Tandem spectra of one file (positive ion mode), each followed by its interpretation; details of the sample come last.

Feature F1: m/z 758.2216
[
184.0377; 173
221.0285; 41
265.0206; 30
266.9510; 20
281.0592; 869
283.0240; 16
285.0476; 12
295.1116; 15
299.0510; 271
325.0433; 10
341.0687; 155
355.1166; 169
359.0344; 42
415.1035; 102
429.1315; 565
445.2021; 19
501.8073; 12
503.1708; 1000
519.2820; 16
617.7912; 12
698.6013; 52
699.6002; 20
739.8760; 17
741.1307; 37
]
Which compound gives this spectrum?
Likely siloxane background ion. A better scan would help confirm this. Retention 63.4 min.

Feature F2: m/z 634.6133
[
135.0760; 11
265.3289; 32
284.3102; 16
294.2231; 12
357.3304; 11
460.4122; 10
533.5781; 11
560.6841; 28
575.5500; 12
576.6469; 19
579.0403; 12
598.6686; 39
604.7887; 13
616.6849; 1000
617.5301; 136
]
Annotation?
Ion formula C41H80NO3+; adduct and structure open. A better scan would help confirm this. Much of the strong signal is not assigned to this ion. Retention 62.8 min.

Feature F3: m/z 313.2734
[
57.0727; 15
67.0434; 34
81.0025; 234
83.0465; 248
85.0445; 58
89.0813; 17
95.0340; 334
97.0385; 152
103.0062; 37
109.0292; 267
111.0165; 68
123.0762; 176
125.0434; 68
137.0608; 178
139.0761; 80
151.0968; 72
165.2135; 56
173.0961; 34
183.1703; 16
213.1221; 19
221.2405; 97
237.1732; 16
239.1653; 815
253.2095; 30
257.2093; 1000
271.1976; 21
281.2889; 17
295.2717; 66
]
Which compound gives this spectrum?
Best ion formula, uncertain: C19H37O3+. A better scan would help confirm this. Much of the strong signal is not assigned to this ion. Retention 63.5 min.

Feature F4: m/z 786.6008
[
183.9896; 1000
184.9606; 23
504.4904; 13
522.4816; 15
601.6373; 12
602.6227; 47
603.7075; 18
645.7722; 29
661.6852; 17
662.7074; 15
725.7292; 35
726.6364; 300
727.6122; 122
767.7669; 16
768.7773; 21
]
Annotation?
Best ion formula, uncertain: C44H85NO8P+. A better scan would help confirm this. Much of the strong signal is not assigned to this ion. Retention 62.7 min.

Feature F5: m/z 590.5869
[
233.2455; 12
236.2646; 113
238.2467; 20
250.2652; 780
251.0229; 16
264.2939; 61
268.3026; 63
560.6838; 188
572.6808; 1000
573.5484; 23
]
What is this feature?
Ion formula C39H76NO2+; adduct and structure open. A better scan would help confirm this. Much of the strong signal is not assigned to this ion. Retention 63.0 min.

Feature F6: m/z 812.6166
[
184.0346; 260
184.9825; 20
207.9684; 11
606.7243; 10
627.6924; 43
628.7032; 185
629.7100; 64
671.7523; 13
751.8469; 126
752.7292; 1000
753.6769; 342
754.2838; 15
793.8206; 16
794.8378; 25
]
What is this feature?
Ion formula C46H87NO8P+; adduct and structure open. A better scan would help confirm this. Much of the strong signal is not assigned to this ion. Retention 63.0 min.

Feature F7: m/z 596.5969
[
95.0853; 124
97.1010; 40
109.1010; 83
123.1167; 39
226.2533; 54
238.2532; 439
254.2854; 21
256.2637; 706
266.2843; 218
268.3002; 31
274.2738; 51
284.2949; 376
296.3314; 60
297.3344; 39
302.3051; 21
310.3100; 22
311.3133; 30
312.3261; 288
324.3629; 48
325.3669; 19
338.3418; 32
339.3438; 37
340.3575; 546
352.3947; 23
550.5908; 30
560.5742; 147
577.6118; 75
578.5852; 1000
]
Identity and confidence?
Likely the lipid Cer 38:0;O2 (C38H77NO3, [M+H]+). Retention 62.6 min.
Peak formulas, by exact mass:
- m/z 578.5852 C38H76NO2+ loss of H2O
- m/z 560.5742 C38H74NO+ loss of 2 H2O
- m/z 340.3575 C22H46NO+
- m/z 324.3629 C22H46N+
- m/z 312.3261 C20H42NO+
- m/z 296.3314 C20H42N+
- m/z 284.2949 C18H38NO+
- m/z 274.2738 C16H36NO2+
- m/z 266.2843 C18H36N+
- m/z 256.2637 C16H34NO+
- m/z 238.2532 C16H32N+
- m/z 226.2533 C15H32N+
- m/z 109.1010 C8H13+
- m/z 97.1010 C7H13+
- m/z 95.0853 C7H11+

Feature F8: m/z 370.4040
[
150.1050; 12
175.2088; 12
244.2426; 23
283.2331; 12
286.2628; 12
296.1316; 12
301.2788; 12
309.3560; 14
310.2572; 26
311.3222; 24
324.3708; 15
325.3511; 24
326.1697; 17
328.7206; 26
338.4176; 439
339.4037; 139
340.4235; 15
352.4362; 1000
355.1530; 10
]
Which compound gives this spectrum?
Best ion formula, uncertain: C24H52NO+. A better scan would help confirm this. Much of the strong signal is not assigned to this ion. Retention 63.2 min.

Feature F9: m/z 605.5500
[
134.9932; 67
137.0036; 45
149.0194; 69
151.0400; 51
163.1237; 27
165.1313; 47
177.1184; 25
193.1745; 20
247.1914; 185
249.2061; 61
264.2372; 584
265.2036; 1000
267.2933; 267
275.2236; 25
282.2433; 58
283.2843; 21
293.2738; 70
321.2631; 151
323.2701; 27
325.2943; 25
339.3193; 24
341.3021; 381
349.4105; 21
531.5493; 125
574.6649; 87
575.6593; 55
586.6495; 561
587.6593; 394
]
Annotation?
Best ion formula, uncertain: C39H73O4+. Much of the strong signal is not assigned to this ion. Retention 63.6 min.

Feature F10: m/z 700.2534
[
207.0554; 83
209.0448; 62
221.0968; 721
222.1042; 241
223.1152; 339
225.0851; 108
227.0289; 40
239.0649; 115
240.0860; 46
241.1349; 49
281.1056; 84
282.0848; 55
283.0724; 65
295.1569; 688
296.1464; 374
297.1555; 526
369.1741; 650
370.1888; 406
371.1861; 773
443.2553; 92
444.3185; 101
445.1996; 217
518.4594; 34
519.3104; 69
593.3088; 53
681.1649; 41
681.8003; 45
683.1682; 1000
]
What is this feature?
Likely siloxane background ion. A better scan would help confirm this. Retention 63.7 min.

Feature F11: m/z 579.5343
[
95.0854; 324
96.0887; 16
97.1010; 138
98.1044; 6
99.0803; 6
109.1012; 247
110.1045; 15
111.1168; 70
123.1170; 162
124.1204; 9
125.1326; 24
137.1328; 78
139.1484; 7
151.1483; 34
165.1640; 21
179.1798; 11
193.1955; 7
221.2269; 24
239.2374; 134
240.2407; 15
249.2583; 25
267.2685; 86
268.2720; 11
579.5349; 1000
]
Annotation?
Best ion formula, uncertain: C37H71O4+. Retention 63.3 min.
Peak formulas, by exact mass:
- m/z 579.5349 C37H71O4+ (precursor)
- m/z 267.2685 C18H35O+
- m/z 249.2583 C18H33+
- m/z 239.2374 C16H31O+
- m/z 221.2269 C16H29+
- m/z 165.1640 C12H21+
- m/z 151.1483 C11H19+
- m/z 137.1328 C10H17+
- m/z 125.1326 C9H17+
- m/z 123.1170 C9H15+
- m/z 111.1168 C8H15+
- m/z 109.1012 C8H13+
- m/z 97.1010 C7H13+
- m/z 95.0854 C7H11+

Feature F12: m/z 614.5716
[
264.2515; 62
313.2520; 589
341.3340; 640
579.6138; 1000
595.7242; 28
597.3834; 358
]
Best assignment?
Best ion formula, uncertain: C37H76NO5+. A better scan would help confirm this. Much of the strong signal is not assigned to this ion. Retention 63.3 min.

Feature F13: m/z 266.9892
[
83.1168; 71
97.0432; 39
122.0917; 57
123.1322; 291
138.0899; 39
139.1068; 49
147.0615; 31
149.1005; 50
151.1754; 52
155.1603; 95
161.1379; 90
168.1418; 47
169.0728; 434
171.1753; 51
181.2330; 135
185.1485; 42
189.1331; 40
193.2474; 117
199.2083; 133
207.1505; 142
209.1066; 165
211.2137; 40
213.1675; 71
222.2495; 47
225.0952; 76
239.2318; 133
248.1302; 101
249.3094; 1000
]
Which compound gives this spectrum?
Likely inorganic or metal-containing ion. A better scan would help confirm this. Retention 62.6 min.

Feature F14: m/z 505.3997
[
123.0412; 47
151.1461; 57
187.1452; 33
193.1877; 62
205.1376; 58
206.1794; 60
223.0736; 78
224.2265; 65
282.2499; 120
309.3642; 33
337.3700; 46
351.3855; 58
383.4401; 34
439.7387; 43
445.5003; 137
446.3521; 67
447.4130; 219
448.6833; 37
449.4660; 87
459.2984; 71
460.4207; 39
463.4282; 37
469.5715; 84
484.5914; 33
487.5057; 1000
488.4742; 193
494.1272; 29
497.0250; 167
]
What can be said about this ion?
Best ion formula, uncertain: C30H53N2O4+. A better scan would help confirm this. Much of the strong signal is not assigned to this ion. Retention 62.5 min.

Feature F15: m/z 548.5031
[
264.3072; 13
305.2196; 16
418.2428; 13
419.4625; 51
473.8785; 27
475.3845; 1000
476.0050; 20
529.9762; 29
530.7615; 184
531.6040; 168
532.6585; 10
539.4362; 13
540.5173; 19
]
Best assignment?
Best ion formula, uncertain: C35H66NO3+. A better scan would help confirm this. Much of the strong signal is not assigned to this ion. Retention 62.3 min.

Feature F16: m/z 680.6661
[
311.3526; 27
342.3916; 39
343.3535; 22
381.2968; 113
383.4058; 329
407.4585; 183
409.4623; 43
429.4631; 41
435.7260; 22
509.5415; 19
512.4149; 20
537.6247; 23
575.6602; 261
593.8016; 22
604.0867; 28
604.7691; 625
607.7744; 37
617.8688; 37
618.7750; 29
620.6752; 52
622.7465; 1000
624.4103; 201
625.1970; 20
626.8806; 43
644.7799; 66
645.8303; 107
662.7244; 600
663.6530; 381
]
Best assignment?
Likely inorganic or metal-containing ion. Retention 63.9 min.

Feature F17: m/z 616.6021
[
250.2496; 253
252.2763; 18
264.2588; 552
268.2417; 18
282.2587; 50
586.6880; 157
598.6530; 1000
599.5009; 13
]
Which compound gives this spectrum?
Ion formula C41H78NO2+; adduct and structure open. A better scan would help confirm this. Much of the strong signal is not assigned to this ion. Retention 62.8 min.

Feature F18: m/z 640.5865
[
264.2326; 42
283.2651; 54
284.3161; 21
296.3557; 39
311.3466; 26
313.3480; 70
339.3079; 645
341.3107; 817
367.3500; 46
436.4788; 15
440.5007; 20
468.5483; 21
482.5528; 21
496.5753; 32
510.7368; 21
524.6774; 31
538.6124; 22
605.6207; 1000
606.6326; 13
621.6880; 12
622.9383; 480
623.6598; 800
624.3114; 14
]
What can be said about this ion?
Ion formula C39H78NO5+; adduct and structure open. Much of the strong signal is not assigned to this ion. Retention 63.5 min.

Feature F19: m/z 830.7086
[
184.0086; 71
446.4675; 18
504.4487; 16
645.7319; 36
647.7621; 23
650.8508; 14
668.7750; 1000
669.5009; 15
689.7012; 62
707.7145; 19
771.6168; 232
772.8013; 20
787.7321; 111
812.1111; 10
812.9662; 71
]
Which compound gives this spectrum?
Best ion formula, uncertain: C48H96NO9+. A better scan would help confirm this. Much of the strong signal is not assigned to this ion. Retention 62.6 min.

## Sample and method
Species: Homo sapiens
Mass spectrometer: LTQ Orbitrap Velos
Treatment: icMERS-CoV infection
Method: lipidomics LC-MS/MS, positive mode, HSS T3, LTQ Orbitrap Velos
Material: primary lung fibroblasts
Time: 36 h
Study: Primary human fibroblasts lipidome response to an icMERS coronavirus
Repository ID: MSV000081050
